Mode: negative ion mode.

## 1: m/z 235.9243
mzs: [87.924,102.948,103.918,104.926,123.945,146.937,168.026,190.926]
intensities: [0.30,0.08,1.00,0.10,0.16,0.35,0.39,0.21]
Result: Reads as inorganic or metal-containing ion. Estimated probability 0.80. Eluted at 21.0 min. Collision energy 25.

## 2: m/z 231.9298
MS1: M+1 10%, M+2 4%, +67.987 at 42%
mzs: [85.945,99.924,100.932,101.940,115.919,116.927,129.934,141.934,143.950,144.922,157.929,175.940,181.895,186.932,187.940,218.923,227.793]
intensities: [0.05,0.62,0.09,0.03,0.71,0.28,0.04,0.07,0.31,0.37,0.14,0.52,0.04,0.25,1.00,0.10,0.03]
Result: Reads as inorganic or metal-containing ion. Estimated probability 0.80. Eluted at 21.0 min. Collision energy 25.

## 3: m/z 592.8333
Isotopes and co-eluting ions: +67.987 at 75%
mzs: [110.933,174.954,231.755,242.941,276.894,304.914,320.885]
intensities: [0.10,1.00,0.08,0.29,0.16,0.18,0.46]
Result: Reads as inorganic or metal-containing ion. Estimated probability 0.80. Eluted at 21.0 min. Collision energy 25.

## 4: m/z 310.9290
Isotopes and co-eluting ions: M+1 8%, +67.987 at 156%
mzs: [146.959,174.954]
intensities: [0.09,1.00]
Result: Reads as inorganic or metal-containing ion. Estimated probability 0.80. Eluted at 20.9 min. Collision energy 25.

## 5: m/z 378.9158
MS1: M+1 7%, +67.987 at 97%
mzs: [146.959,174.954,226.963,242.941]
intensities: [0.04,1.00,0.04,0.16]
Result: Reads as inorganic or metal-containing ion. Estimated probability 0.80. Eluted at 20.8 min. Collision energy 25.

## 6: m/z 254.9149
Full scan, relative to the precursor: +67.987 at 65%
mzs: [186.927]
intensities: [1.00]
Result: Reads as inorganic or metal-containing ion. Estimated probability 0.80. Eluted at 20.8 min. Collision energy 25.

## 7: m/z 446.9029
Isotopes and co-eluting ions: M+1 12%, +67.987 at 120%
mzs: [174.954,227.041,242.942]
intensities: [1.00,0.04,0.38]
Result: Reads as inorganic or metal-containing ion. Estimated probability 0.80. Eluted at 20.8 min. Collision energy 25.

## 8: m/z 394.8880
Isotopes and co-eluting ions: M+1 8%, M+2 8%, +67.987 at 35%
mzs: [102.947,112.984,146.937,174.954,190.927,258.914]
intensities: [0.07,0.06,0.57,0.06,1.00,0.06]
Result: Reads as inorganic or metal-containing ion. Estimated probability 0.80. Eluted at 20.9 min. Collision energy 25.

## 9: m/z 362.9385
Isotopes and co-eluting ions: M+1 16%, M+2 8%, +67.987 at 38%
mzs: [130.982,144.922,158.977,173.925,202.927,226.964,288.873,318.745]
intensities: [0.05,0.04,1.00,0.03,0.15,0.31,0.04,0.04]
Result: Reads as inorganic or metal-containing ion. Estimated probability 0.80. Eluted at 20.9 min. Collision energy 25.

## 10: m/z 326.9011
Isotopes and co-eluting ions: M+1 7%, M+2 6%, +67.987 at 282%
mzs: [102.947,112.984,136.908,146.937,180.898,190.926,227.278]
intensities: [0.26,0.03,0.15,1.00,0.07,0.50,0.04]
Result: Reads as inorganic or metal-containing ion. Estimated probability 0.80. Eluted at 20.9 min. Collision energy 25.

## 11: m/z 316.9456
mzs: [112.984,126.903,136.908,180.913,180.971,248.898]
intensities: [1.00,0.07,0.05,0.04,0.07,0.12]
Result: Reads as inorganic or metal-containing ion. Estimated probability 0.80. The spectrum may be mixed. Eluted at 21.0 min. Collision energy 25.

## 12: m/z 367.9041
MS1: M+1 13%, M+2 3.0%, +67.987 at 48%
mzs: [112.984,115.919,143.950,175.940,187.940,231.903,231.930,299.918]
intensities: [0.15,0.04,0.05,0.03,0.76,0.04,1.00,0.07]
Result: Reads as inorganic or metal-containing ion. Estimated probability 0.80. Eluted at 21.0 min. Collision energy 25.

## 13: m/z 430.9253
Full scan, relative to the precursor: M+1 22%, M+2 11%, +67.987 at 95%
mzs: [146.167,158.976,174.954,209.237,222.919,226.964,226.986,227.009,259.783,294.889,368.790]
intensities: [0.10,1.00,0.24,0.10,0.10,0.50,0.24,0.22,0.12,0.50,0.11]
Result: Reads as inorganic or metal-containing ion. Estimated probability 0.80. Eluted at 21.0 min. Collision energy 25.

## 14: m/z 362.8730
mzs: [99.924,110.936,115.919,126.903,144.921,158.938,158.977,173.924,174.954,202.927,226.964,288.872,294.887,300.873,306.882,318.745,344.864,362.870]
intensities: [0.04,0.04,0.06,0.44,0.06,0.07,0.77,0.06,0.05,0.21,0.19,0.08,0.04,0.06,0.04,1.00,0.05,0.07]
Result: Reads as inorganic or metal-containing ion. Estimated probability 0.80. The spectrum may be mixed. Eluted at 21.0 min. Collision energy 25.

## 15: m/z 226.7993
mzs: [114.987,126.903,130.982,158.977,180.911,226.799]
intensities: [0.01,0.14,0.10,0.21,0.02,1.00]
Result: Reads as inorganic or metal-containing ion. Estimated probability 0.80. Eluted at 21.0 min. Collision energy 25.

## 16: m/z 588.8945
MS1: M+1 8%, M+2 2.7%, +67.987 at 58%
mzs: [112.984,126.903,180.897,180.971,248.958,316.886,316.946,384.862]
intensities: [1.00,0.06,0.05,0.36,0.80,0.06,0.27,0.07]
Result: Reads as inorganic or metal-containing ion. Estimated probability 0.80. Eluted at 20.8 min. Collision energy 25.

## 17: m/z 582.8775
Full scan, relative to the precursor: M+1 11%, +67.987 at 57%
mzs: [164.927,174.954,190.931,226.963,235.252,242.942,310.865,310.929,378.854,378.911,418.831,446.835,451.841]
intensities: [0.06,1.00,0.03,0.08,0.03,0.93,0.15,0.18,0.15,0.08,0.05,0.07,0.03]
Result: Reads as inorganic or metal-containing ion. Estimated probability 0.80. Eluted at 21.0 min. Collision energy 25.

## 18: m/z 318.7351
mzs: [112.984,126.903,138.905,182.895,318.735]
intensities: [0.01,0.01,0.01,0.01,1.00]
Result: Reads as inorganic or metal-containing ion. Estimated probability 0.65. Eluted at 20.9 min. Collision energy 25.

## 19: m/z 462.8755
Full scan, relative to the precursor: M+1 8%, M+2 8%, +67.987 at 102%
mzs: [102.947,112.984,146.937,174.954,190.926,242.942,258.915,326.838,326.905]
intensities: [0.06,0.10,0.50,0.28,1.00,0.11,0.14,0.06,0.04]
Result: Reads as inorganic or metal-containing ion. Estimated probability 0.80. Eluted at 20.8 min. Collision energy 25.

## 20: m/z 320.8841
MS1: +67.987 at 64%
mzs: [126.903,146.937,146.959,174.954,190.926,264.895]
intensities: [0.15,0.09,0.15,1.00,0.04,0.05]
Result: Reads as inorganic or metal-containing ion. Estimated probability 0.80. Eluted at 21.0 min. Collision energy 25.

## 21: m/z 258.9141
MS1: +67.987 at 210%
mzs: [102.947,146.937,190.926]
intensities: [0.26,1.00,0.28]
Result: Reads as inorganic or metal-containing ion. Estimated probability 0.80. Eluted at 20.9 min. Collision energy 25.

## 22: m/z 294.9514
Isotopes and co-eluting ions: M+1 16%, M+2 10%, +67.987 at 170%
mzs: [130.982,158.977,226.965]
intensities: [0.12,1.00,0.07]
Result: Reads as inorganic or metal-containing ion. Estimated probability 0.80. Eluted at 20.9 min. Collision energy 25.

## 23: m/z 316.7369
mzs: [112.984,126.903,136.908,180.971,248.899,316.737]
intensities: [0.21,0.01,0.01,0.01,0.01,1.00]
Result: Reads as inorganic or metal-containing ion. Estimated probability 0.80. Eluted at 20.9 min. Collision energy 25.

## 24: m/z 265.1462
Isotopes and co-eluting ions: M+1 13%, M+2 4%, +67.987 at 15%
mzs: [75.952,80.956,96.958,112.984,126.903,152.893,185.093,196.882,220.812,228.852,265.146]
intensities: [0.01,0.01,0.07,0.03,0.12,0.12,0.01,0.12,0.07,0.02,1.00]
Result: Reads as inorganic or metal-containing ion. Estimated probability 0.80. Eluted at 21.0 min. Collision energy 25.

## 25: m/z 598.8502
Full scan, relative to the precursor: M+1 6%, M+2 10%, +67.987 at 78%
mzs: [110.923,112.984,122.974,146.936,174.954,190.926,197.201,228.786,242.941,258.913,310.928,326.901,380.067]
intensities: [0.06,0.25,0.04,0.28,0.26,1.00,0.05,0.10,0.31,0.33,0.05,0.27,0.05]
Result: Reads as inorganic or metal-containing ion. Estimated probability 0.80. Eluted at 20.8 min. Collision energy 25.

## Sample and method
Species: Mus musculus
Mass spectrometer: Thermo Q Exactive Plus Orbitrap
Sample metadata: genotype: wild type; treatment: normal diet; method: negative mode, reversed phase C18; material: liver; time: 16 weeks; chromatography: Reversed phase; ACQUITY UPLC CSH C18 (100 x 2.1mm,1.7um)
Project: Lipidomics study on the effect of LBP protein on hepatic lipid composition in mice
